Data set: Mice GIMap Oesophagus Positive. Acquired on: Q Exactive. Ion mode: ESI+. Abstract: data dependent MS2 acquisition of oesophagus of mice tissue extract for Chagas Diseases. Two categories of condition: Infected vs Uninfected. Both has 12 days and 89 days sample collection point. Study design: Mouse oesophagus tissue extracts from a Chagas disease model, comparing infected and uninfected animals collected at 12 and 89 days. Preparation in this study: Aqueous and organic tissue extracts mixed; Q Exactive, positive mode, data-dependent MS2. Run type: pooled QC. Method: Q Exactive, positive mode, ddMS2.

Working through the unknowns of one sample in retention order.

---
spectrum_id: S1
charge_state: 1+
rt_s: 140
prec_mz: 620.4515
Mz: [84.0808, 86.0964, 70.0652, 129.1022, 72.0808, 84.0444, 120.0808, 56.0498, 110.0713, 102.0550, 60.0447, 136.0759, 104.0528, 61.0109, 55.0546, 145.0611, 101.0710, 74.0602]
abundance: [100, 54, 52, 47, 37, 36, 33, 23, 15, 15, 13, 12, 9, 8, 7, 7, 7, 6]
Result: Low-mass fragments fit 129.1022 C6H13N2O+, 86.0964 C5H12N+, 84.0808 C5H10N+, 72.0808 C4H10N+, 70.0652 C4H8N+. Commonly read as 86.0964 (leucine or isoleucine immonium), 84.0808 (lysine or pipecolate immonium), 70.0652 (proline immonium), though other structures fit.

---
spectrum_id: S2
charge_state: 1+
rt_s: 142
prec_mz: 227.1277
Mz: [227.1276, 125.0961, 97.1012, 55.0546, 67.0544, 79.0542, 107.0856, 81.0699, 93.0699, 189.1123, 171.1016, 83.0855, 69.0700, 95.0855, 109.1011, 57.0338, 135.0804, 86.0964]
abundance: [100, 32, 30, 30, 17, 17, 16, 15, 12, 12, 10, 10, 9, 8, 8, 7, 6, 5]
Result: Losses from the precursor: C5H8O4 to 95.0855, C6H10O4 to 81.0699. Low-mass fragments fit 125.0961 C8H13O+, 97.1012 C7H13+, 79.0542 C6H7+, 67.0544 C5H7+, 55.0546 C4H7+.

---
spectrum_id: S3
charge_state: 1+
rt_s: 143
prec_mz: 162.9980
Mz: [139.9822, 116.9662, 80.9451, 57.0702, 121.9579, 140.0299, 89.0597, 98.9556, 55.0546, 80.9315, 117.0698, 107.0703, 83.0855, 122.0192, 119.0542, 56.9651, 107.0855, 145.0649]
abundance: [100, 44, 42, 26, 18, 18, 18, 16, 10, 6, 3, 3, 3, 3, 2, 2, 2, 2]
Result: Likely inorganic or metal-containing ion.

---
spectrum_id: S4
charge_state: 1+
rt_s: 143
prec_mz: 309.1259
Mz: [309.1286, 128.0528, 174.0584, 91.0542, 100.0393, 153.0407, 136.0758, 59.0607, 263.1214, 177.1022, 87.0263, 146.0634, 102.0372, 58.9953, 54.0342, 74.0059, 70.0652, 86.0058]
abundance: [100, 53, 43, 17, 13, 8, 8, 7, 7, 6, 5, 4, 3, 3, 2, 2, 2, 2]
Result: Losses from the precursor: CH2O2 to 263.1214. [M+H]+ of C15H20N2O3S, probably benzylpenilloic acid, CC1(C)SC(CNC(=O)Cc2ccccc2)NC1C(=O)O.
Possible structures for C15H20N2O3S [M+H]+ (probability): 0.77 benzylpenilloic acid, CC1(C)SC(CNC(=O)Cc2ccccc2)NC1C(=O)O; 0.23 none of these

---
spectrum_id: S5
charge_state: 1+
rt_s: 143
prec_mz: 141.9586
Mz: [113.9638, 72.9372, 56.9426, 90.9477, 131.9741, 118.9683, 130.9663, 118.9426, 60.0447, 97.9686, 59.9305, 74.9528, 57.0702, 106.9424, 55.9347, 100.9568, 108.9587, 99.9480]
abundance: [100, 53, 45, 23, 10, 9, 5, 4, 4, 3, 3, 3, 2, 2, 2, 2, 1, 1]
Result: Likely inorganic or metal-containing ion.

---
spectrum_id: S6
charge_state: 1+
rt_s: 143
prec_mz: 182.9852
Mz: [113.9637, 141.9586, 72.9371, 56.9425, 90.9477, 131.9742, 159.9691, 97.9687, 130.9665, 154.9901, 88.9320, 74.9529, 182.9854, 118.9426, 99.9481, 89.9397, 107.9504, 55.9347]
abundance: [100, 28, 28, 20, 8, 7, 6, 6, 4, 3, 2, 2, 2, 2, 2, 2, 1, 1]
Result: Likely inorganic or metal-containing ion.

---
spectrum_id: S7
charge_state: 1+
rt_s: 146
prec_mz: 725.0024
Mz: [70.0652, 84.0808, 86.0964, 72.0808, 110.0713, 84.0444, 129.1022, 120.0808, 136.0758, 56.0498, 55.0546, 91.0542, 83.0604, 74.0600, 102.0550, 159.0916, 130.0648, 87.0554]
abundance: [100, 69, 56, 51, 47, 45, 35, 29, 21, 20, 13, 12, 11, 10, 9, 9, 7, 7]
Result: Low-mass fragments fit 110.0713 C5H8N3+, 86.0964 C5H12N+, 84.0808 C5H10N+, 72.0808 C4H10N+, 70.0652 C4H8N+. Commonly read as 110.0713 (histidine immonium), 86.0964 (leucine or isoleucine immonium), 84.0808 (lysine or pipecolate immonium), though other structures fit.

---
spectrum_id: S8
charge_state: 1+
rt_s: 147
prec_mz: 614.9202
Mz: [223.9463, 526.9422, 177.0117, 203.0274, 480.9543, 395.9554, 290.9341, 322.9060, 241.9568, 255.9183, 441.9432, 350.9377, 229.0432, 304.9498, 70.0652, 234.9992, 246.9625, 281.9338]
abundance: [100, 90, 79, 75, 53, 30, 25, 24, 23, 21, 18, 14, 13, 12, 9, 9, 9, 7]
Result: Low-mass fragments fit 70.0652 C4H8N+.

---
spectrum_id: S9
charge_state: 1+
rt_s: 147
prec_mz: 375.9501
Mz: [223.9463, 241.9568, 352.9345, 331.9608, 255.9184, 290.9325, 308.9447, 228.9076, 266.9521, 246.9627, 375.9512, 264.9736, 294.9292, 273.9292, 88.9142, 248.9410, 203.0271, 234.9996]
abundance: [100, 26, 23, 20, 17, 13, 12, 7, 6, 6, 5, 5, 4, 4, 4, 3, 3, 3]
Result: Likely inorganic or metal-containing ion.

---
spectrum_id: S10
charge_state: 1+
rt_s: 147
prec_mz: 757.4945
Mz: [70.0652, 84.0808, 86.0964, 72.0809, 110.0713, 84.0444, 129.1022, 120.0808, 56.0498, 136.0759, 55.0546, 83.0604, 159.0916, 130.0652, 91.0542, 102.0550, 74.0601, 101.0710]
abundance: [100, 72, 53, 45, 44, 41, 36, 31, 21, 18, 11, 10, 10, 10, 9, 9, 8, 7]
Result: Low-mass fragments fit 110.0713 C5H8N3+, 86.0964 C5H12N+, 84.0808 C5H10N+, 72.0809 C4H10N+, 70.0652 C4H8N+. Commonly read as 110.0713 (histidine immonium), 86.0964 (leucine or isoleucine immonium), 84.0808 (lysine or pipecolate immonium), though other structures fit. Candidate ion formulas, none certain: C38H69N4O11+, score 0.18; C50H65N2O4+, score 0.08.

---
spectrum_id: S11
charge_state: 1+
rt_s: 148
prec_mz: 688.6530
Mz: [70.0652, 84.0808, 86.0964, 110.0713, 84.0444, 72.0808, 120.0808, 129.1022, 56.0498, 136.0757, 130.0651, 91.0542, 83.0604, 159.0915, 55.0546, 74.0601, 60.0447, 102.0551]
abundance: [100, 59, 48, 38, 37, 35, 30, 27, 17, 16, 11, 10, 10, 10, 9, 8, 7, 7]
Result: Low-mass fragments fit 110.0713 C5H8N3+, 86.0964 C5H12N+, 84.0808 C5H10N+, 84.0444 C4H6NO+, 70.0652 C4H8N+. Commonly read as 110.0713 (histidine immonium), 86.0964 (leucine or isoleucine immonium), 84.0808 (lysine or pipecolate immonium), though other structures fit.

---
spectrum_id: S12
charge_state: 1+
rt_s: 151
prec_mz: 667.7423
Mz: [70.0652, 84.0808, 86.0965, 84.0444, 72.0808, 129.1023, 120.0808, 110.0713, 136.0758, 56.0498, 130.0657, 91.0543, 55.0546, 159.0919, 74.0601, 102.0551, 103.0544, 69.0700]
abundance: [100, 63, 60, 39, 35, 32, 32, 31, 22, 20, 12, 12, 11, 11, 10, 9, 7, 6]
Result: Low-mass fragments fit 86.0965 C5H12N+, 84.0808 C5H10N+, 84.0444 C4H6NO+, 72.0808 C4H10N+, 70.0652 C4H8N+. Commonly read as 84.0808 (lysine or pipecolate immonium), 84.0444 (glutamate or glutamine fragment), 70.0652 (proline immonium), though other structures fit.

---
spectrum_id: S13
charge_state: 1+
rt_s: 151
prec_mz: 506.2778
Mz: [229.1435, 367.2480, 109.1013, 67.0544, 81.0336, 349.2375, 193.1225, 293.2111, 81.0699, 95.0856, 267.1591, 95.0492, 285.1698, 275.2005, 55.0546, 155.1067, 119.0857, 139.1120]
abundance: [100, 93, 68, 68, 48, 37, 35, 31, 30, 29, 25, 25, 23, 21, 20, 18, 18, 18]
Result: Candidate ion formulas, none certain: C24H44NO8S+, score 0.83. Under C24H44NO8S+: fragment formulas: 367.2480 C21H35O5+, 349.2375 C21H33O4+, 229.1435 C12H21O4+, 109.1013 C8H13+, 81.0336 C5H5O+, 67.0544 C5H7+.

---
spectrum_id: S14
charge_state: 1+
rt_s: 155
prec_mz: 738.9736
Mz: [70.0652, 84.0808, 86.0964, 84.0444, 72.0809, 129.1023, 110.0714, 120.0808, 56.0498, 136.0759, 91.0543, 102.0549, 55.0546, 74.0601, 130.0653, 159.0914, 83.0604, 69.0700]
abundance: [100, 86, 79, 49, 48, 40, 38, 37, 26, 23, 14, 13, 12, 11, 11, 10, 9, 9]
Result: Low-mass fragments fit 86.0964 C5H12N+, 84.0808 C5H10N+, 84.0444 C4H6NO+, 72.0809 C4H10N+, 70.0652 C4H8N+. Commonly read as 84.0808 (lysine or pipecolate immonium), 84.0444 (glutamate or glutamine fragment), 70.0652 (proline immonium), though other structures fit.

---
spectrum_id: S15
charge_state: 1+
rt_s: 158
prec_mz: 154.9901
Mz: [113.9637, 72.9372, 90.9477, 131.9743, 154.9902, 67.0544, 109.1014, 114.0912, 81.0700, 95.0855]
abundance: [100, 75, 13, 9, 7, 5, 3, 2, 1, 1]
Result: Likely inorganic or metal-containing ion.
